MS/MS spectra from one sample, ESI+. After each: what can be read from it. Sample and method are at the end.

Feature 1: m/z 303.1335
strong (>30%): 215.1171 [C11H16N2NaO+ loss of C3H4O3] 303.1315 [C14H20N2NaO4+ precursor]
medium (5-30%): 93.0716 [C7H9+] 120.0823 [C8H10N+ loss of C6H10NNaO4] 143.0853 145.1057 146.0961 [C8H13NNa+ loss of C6H7NO4] 147.1169 [C11H15+ loss of C3H5N2NaO4] 156.0587 189.0785 203.0751 207.1024 216.1011 [C11H15NNaO2+ loss of C3H5NO2] 217.0700 261.1254 [C14H17N2O3+ loss of H3NaO] 281.0807
ID: Tentative composition C14H20N2NaO4+. RT 3.6 min.

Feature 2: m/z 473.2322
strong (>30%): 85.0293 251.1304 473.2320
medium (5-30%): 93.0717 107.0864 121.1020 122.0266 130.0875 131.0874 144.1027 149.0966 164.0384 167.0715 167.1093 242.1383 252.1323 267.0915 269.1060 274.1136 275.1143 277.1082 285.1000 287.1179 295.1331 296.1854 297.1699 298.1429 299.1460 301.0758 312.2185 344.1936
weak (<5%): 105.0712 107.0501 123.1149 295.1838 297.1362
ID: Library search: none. Formula: undetermined. Low-mass fragments fit 167.1093 C10H15O2+, 131.0874 C10H11+, 121.1020 C9H13+, 107.0864 C8H11+, 105.0712 C8H9+, 93.0717 C7H9+, 85.0293 C4H5O2+. RT 3.8 min.

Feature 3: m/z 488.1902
strong (>30%): 312.1585 [C17H23NNaO3+ loss of C6H8O6]
medium (5-30%): 269.1090 313.1313 [C15H21O7+ loss of C8H10NNaO2] 313.1627 381.3275 485.3493 488.1901 [C23H31NNaO9+ precursor]
ID: C23H31NNaO9+; most likely C23H31NO9 as [M+Na]+. No structure assigned. This ion alone may not settle the call. RT 3.8 min.

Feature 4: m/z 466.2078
strong (>30%): 290.1764 [C17H24NO3+ loss of C6H8O6] 293.1742
medium (5-30%): 109.1015 [C8H13+] 125.0972 [C8H13O+] 135.1199 137.0608 [C8H9O2+] 145.1031 [C11H13+] 147.1187 [C11H15+] 153.1298 [C10H17O+] 189.1654 [C14H21+] 203.0745 217.1614 [C15H21O+] 221.1548 [C14H21O2+] 235.1699 [C15H23O2+] 239.1668 [C14H23O3+] 252.2319 253.1806 [C15H25O3+] 288.1614 [C17H22NO3+ loss of C6H10O6] 291.1767 [C21H23O+ loss of C2H9NO8] 294.1774
weak (<5%): 107.0870 [C8H11+] 141.0195 [C6H5O4+] 163.1132 [C11H15O+] 385.0518
ID: C23H32NO9+; most likely C23H31NO9 as [M+H]+. No structure assigned. Class: Organooxygen compounds. A better scan would help confirm this. RT 3.8 min.
Possible structures for C23H31NO9 [M+H]+ (probability): COc1cc(CCC=CC(=O)N2CCCCC2)ccc1OC1OC(C(=O)O)C(O)C(O)C1O (in silico) (15%) | something else (85%)

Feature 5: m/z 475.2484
strong (>30%): 85.0292 [C4H5O2+] 253.1453 [C14H21O4+] 475.2483 [C22H39N2O7S+ precursor]
medium (5-30%): 109.1021 [C8H13+] 122.0281 [C3H8NO2S+] 123.1180 [C9H15+] 130.0876 [C6H12NO2+] 144.1031 [C7H14NO2+] 151.1131 [C10H15O+] 164.0392 [C5H10NO3S+] 169.1233 [C10H17O2+] 203.0617 254.1494 256.1564 [C13H22NO4+] 297.1375 298.2035 [C16H28NO4+ loss of C6H11NO3S] 314.2339 [C17H32NO4+ loss of C5H7NO3S] 315.1498 [C12H27O7S+ loss of C10H12N2] 333.1607 346.2081 [C17H32NO4S+ loss of C5H7NO3]
weak (<5%): 81.0710 [C6H9+] 95.0497 [C6H7O+] 118.0331 [C4H8NOS+] 130.0527 148.0978 [C6H14NO3+] 152.1163 185.0509 287.1186 [C10H23O7S+ loss of C12H16N2] 313.2277 316.1514
ID: C22H39N2O7S+; most likely C22H38N2O7S as [M+H]+. No structure assigned. RT 4.0 min.
Possible structures for C22H38N2O7S [M+H]+ (probability): CCCCCC=CC(CC(=O)OC(CC(=O)[O-])C[N+](C)(C)C)SCC(NC(C)=O)C(=O)O (in silico) (17%) | something else (83%)

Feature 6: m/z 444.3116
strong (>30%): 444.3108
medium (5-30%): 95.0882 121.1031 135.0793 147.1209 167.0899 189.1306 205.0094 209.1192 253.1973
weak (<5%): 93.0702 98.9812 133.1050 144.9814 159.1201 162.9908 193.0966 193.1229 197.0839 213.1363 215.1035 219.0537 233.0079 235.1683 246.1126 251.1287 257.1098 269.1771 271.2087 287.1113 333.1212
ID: Tentative composition C27H42NO4+. A better scan would help confirm this. RT 4.1 min.

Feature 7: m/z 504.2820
strong (>30%): 85.0290 [C4H5O2+] 328.2502 [C18H34NO4+ loss of C6H8O6]
medium (5-30%): 141.0197 [C6H5O4+] 269.1768 [C15H25O4+] 272.2109 290.2237 329.2109 329.2529 504.2812 [C24H42NO10+ precursor]
weak (<5%): 131.0360 [C5H7O4+] 144.1030 [C7H14NO2+] 254.2022
ID: Tentative composition C24H42NO10+. RT 4.4 min.

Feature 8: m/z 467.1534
strong (>30%): 291.1224 [C14H20NaO5+ loss of C6H8O6]
medium (5-30%): 199.1500 [C15H19+] 209.1209 210.1233 211.1242 215.1810 [C16H23+] 227.1461 [C16H19O+] 255.2122 256.2162 273.2239 292.1264 319.2420 337.2561 412.2849 467.1534 [C20H28NaO11+ precursor]
weak (<5%): 159.1183 [C12H15+] 251.1307 [C14H19O4+] 253.1355 338.2654 413.2885
ID: C20H28NaO11+; most likely C20H28O11 as [M+Na]+. No structure assigned. RT 4.8 min.
Possible structures for C20H28O11 [M+Na]+ (probability): CC12CCC(C(=O)OC3OC(C(=O)O)C(O)C(O)C3O)C(CCC(=O)O)C1CCC2=O (23%) | something else (77%)

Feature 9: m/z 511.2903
strong (>30%): 281.2292 [C21H29+] 299.2377 [C21H31O+]
medium (5-30%): 95.0856 [C7H11+] 111.0814 [C7H11O+] 119.0864 [C9H11+] 123.1183 [C9H15+] 131.0744 133.1002 135.1178 [C10H15+] 141.0206 145.1032 [C11H13+] 147.1169 [C11H15+] 159.1185 [C12H15+] 161.1358 187.1492 [C14H19+] 201.1659 [C15H21+] 213.1651 [C16H21+] 217.1584 255.2135 [C19H27+] 257.2275 [C19H29+] 271.2462 [C20H31+] 279.2351 [C18H31O2+] 280.2353 282.2274 300.2438 301.2464 303.2248 317.2496 [C21H33O2+ loss of C6H10O7] 318.2546 333.2039 335.2232 [C20H31O4+ loss of C7H12O5] 337.2393 [C20H33O4+ loss of C7H10O5]
weak (<5%): 163.1516 173.1342 [C13H17+] 175.1467 315.1501
ID: Tentatively 17alpha-hydroxypregnanolone glucuronide, CC(=O)C1(O)CCC2C3CCC4CC(OC5OC(C(=O)O)C(O)C(O)C5O)CCC4(C)C3CCC21C or a related isomer (C27H42O9, [M+H]+). Class: Steroids and steroid derivatives. RT 5.0 min.
Possible structures for C27H42O9 [M+H]+ (probability): 17alpha-hydroxypregnanolone glucuronide, CC(=O)C1(O)CCC2C3CCC4CC(OC5OC(C(=O)O)C(O)C(O)C5O)CCC4(C)C3CCC21C (41%) | CC12CCC(O)CC1CCC1C2CCC2(C)C(C(=O)COC3OC(C(=O)O)C(O)C(O)C3O)CCC12 (6%) | something else (53%)

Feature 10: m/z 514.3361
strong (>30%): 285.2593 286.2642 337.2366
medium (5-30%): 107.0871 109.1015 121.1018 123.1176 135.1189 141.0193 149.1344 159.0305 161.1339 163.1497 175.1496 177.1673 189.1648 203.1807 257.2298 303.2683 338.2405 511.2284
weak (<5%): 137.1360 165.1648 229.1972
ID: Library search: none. Formula: undetermined. Low-mass fragments fit 163.1497 C12H19+, 161.1339 C12H17+, 149.1344 C11H17+, 135.1189 C10H15+, 123.1176 C9H15+, 121.1018 C9H13+, 107.0871 C8H11+. RT 5.1 min.

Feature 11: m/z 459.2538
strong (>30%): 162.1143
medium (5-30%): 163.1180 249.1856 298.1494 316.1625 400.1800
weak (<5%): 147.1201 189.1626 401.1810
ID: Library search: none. Formula: undetermined. Losses from the precursor: C3H9N to 400.1800. Low-mass fragments fit 162.1143 C7H16NO3+. RT 5.2 min.

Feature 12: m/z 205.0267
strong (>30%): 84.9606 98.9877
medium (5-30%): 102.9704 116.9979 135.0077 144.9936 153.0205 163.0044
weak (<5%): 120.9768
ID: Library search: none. Tentative formulas, best first: C4H10N2NaO4S+, score 0.08. RT 6.7 min.

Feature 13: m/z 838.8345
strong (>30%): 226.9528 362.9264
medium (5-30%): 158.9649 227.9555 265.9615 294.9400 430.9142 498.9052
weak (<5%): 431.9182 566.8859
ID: Likely salt cluster ion: C9H8O17F12P2Na7+. RT 11.2 min.

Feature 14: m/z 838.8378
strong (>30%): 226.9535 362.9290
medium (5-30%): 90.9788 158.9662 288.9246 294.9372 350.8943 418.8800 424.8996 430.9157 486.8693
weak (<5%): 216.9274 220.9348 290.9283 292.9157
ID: Likely salt cluster ion: C12H8O20F6Na11+. A better scan would help confirm this. RT 12.2 min.

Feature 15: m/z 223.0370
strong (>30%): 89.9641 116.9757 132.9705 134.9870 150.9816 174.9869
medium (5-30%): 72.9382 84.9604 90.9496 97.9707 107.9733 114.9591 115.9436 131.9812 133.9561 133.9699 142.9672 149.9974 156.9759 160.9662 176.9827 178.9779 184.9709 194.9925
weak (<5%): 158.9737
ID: Likely inorganic or metal-containing ion. RT 12.5 min.

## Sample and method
Source: Homo sapiens
Instrument: impact
Method: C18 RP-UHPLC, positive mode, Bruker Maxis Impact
Material: Urine
Clinical group: type 1 diabetes
Title: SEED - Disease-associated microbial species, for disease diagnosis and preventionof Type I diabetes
